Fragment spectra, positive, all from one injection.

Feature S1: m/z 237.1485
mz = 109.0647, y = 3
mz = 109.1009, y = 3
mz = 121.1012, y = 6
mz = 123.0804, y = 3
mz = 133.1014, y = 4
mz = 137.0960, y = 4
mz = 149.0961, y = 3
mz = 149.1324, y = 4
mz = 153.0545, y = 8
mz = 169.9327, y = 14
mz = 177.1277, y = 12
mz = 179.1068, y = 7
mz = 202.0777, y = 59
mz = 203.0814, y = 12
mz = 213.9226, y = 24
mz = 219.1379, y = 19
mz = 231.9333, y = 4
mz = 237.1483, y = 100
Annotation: Likely formula C14H20O3 ([M+H]+, ion C14H21O3+). Elutes at 7.2 min.

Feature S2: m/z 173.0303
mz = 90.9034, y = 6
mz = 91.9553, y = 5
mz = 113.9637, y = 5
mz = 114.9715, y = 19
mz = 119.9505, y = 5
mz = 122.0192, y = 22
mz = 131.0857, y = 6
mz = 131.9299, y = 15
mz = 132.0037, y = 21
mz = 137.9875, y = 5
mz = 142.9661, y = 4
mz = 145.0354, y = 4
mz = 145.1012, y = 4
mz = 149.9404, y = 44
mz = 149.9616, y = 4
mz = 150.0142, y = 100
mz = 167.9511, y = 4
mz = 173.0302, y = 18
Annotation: Likely inorganic or metal-containing ion. This scan alone may not settle the call. Elutes at 7.2 min.

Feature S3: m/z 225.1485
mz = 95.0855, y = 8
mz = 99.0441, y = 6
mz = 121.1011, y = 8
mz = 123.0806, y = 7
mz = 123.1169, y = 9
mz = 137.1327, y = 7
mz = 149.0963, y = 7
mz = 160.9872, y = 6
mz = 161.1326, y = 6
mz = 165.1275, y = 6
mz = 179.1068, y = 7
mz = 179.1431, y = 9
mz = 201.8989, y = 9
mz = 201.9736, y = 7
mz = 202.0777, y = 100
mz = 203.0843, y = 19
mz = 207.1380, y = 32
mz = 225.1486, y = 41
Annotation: Likely formula C13H20O3 ([M+H]+, ion C13H21O3+). Much of the strong signal is not assigned to this ion. Elutes at 7.1 min.

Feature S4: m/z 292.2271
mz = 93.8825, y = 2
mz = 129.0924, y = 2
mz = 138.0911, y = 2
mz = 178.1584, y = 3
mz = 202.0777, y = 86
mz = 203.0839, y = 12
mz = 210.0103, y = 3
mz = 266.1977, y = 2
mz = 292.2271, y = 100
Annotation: Tentative composition C18H30NO2+. Elutes at 7.1 min.

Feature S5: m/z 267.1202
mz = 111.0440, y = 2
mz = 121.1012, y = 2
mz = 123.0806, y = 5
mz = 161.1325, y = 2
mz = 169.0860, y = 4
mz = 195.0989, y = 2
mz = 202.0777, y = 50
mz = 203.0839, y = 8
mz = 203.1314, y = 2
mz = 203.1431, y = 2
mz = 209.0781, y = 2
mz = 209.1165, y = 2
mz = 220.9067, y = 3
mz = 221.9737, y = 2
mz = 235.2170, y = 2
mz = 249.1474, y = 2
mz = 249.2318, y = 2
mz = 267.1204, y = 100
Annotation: Tentative composition C12H20NaO5+. Elutes at 7.1 min.

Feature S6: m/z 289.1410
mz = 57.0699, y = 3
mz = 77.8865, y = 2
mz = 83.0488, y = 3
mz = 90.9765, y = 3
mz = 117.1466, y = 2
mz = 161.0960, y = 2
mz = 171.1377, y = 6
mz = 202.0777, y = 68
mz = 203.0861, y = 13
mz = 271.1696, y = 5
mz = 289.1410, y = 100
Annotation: Ion formula C15H22NaO4+; adduct and structure open. Another ion of the same compound would help confirm this. Elutes at 7.2 min.

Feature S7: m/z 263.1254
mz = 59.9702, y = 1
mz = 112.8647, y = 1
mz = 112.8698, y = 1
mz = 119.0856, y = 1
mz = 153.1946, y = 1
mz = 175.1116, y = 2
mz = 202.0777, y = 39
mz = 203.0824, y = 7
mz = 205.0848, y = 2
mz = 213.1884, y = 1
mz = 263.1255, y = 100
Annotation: Ion formula C13H20NaO4+; adduct and structure open. Another ion of the same compound would help confirm this. Elutes at 7.1 min.

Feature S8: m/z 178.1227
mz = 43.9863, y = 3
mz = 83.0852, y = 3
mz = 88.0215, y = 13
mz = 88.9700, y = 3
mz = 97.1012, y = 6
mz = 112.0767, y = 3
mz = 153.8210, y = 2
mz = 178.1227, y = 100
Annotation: Tentative composition C11H16NO+. Elutes at 7.2 min.

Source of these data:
Listed for the study as a whole: Synechococcus, environmental samples
Instrument: Orbitrap Exploris 480
Preparation in this study: Seawater DOM extracted by PPL SPE, mixed with Synechococcus methanol extract, redissolved in 50% methanol. Hypersil Gold C18 column, water/acetonitrile with 0.1% formic acid gradient, Orbitrap Exploris 480, HESI positive mode, MS2 DDA.
Method: Pos mode, MS2, Orbitrap Exploris 480, C18
Material: algal extract only
Dataset: DOM Interlab Ring Trial LCMS - Lab 26
